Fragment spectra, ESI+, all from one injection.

dict(title=1, prec_mz=666.4330, peak_mz=[184.073,663.465,546.353,487.277,329.177,104.106,338.244,86.098,185.021,306.764], intensity=[999,216,195,162,151,146,127,125,125,116], assignment=["C5H15NO4P+","","","","","C5H14NO+","C16H37NO4P+","","C4H10O6P+",""])
-> Best ion formula, uncertain: C33H65NO10P+. (p = 0.58). Retention time: 7.4 min.

dict(title=2, prec_mz=831.6945, peak_mz=[184.072,164.060,300.919,117.095,443.309,515.238,577.188,175.010,186.080,276.917], intensity=[999,130,112,104,101,99,97,94,94,92], assignment=["C5H15NO4P+","","","","","","","","",""])
-> Tentatively the lipid SM 42:0;O4 (C47H97N2O8P, [M+H-H2O]+). (p = 0.58). Retention time: 7.4 min.

dict(title=3, prec_mz=808.5681, peak_mz=[184.074,97.103,808.575,790.568,257.081,124.996,250.920,496.350,753.571,185.077], intensity=[999,131,128,109,104,103,96,96,96,95], assignment=["","","C42H83NO11P+ (precursor)","","C15H13O4+","","","","",""])
-> Best ion formula, uncertain: C42H83NO11P+. Class: Glycerophospholipids. (p = 0.62). Retention time: 7.8 min.
Candidates for C42H82NO11P [M+H]+, with the chance of each: CCCCCCCCCCCCCCCC(=O)OCC(COP(=O)([O-])OCC[N+](C)(C)C)OC(=O)CCCCCCCC1OOC(CCCCCCCC)O1: 0.47 | not listed: 0.53

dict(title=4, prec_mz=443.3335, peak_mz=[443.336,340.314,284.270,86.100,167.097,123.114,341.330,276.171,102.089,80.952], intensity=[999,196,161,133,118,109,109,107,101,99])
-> Formula: undetermined. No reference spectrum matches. Retention time: 7.9 min.

dict(title=5, prec_mz=650.4387, peak_mz=[184.075,650.436,185.078,647.337,351.217,186.087,262.322,108.051,185.105,278.110], intensity=[999,192,183,136,134,120,107,95,95,95], assignment=["","C33H65NO9P+ (precursor)","","","C20H31O5+","","","","",""])
-> Likely the lipid PC 25:1;O (C33H64NO9P, [M+H]+). (p = 0.75). Retention time: 7.9 min.

dict(title=6, prec_mz=831.6944, peak_mz=[184.072,185.077,157.122,178.995,161.115,203.130,86.094,399.228,647.524,365.094], intensity=[999,176,133,111,109,101,82,75,72,71], assignment=["C5H15NO4P+","","C9H17O2+","","","","","","",""])
-> C47H96N2O7P+; most likely C47H92NO7P as [M+NH4]+. No structure assigned. (p = 0.75). Retention time: 7.9 min.

dict(title=7, prec_mz=817.6791, peak_mz=[184.074,186.077,184.038,226.972,150.126,633.571,355.158,429.845,463.182,137.132], intensity=[999,219,145,145,135,131,122,118,116,110], assignment=["C5H15NO4P+","","","","C10H16N+","","","","","C10H17+"])
-> Likely the lipid PC O-38:2 (C46H90NO7P, [M+NH4]+). (p = 0.75). Retention time: 8.0 min.

dict(title=8, prec_mz=782.5645, peak_mz=[184.075,780.545,146.982,721.450,597.482,599.448,237.045,782.556,599.496,257.142], intensity=[999,357,287,234,192,181,165,162,158,146], assignment=["","","","","C32H70O7P+","","","","",""])
-> Best ion formula, uncertain: C44H81NO8P+. (p = 0.58). Retention time: 8.1 min.

dict(title=9, prec_mz=475.2954, peak_mz=[251.048,307.108,363.172,310.914,364.175,290.067,309.189,252.055,102.060,168.139], intensity=[999,612,371,138,120,118,118,117,113,111], assignment=["","C16H20O4P+","C20H28O4P+","","","","","","",""])
-> Best ion formula, uncertain: C28H44O4P+. This scan alone may not settle the call. (p = 0.83). Retention time: 8.2 min.
Candidates for C28H43O4P [M+H]+, with the chance of each: CC(C)(C)CC(C)(C)c1ccc(OP(=O)(O)Oc2ccc(C(C)(C)CC(C)(C)C)cc2)cc1: 0.15 | bis(4-tert-butylphenyl) 2-ethylhexyl phosphate, CCCCC(CC)COP(=O)(Oc1ccc(C(C)(C)C)cc1)Oc1ccc(C(C)(C)C)cc1: 0.09 | bis(2,4-ditert-butylphenyl) hydrogen phosphate, CC(C)(C)c1ccc(OP(=O)(O)Oc2ccc(C(C)(C)C)cc2C(C)(C)C)c(C(C)(C)C)c1: 0.05 | bis(4-octylphenyl) hydrogen phosphate, CCCCCCCCc1ccc(OP(=O)(O)Oc2ccc(CCCCCCCC)cc2)cc1: 0.04 | not listed: 0.67

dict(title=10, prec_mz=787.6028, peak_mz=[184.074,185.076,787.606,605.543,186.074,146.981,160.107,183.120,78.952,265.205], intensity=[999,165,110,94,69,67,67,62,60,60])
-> Best ion formula, uncertain: C44H85NO8P+. The selected precursor is its M+1 isotope peak. (p = 0.67). Retention time: 8.2 min.

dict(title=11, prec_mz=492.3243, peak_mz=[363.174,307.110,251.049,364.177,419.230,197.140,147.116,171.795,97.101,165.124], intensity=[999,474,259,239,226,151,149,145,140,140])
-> Best ion formula, uncertain: C28H47NO4P+. This ion alone may not settle the call. Retention time: 8.2 min.

dict(title=12, prec_mz=831.6921, peak_mz=[184.073,497.281,264.273,265.264,418.341,309.321,184.103,252.111,252.273,185.082], intensity=[999,131,119,81,79,74,72,72,72,71], assignment=["C5H15NO4P+","","","C17H33N2+","","","","","",""])
-> Tentatively the lipid SM 42:1;O3 (C47H95N2O7P, [M+H]+). (p = 0.57). Retention time: 8.4 min.

dict(title=13, prec_mz=714.4711, peak_mz=[384.195,353.268,184.072,577.518,354.271,578.532,351.254,385.210,111.081,272.063], intensity=[999,500,486,486,214,180,158,158,152,146], assignment=["","C21H37O4+","C5H15NO4P+","C37H69O4+","","","C21H35O4+","","C7H11O+",""])
-> Tentatively the lipid PS 32:2 (C38H70NO10P, [M+H-H2O]+). (p = 0.58). Retention time: 8.5 min.

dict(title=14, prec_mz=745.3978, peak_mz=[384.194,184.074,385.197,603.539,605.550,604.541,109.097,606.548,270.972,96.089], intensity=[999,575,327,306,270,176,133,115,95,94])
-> Tentative formulas, best first: C37H61O15+, score 0.11. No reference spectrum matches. Retention time: 8.5 min.

dict(title=15, prec_mz=250.0864, peak_mz=[203.072,176.063,204.082,177.072,202.066,205.080,132.147,133.078,128.047,147.044], intensity=[999,478,472,219,182,163,141,135,116,116], assignment=["","","C15H10N+ (CH2O2 lost)","","C15H8N+ (CH4O2 lost)","","","","","C9H7O2+"])
-> Best ion formula, uncertain: C16H12NO2+. This spectrum alone may not be enough to confirm it. (p = 0.66). Retention time: 8.5 min.

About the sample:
Mass spectrometer: maXis
Run type: blank
Data set: CF Strains ASM Media
Tags: Cystic Fibrosis, isolates, pathogen
